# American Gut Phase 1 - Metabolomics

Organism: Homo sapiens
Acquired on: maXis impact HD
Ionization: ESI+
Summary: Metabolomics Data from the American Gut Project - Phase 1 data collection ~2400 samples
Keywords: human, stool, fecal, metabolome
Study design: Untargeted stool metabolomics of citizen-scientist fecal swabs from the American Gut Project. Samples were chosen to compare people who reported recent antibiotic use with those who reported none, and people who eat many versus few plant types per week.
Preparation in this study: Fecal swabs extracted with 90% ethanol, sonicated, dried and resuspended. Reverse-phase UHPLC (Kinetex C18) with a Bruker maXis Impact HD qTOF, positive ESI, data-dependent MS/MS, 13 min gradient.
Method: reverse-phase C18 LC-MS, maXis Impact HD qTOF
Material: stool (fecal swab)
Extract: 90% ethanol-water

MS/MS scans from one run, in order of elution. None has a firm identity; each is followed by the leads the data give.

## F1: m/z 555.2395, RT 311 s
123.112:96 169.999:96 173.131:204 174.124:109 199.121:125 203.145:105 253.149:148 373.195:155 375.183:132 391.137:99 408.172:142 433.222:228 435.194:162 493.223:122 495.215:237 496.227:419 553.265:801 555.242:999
Tentative composition C25H40NaO12+. A better scan would help confirm this.

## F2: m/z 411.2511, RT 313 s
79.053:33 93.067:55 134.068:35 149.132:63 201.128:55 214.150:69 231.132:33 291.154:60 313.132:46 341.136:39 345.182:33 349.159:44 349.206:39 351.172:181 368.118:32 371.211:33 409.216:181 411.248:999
Tentative composition C24H36NaO4+. A better scan would help confirm this.

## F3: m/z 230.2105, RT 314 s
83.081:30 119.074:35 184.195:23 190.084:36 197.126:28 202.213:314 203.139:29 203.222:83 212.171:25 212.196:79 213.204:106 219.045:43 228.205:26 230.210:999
Composition C13H28NO2+; not identified further. A better scan would help confirm this.
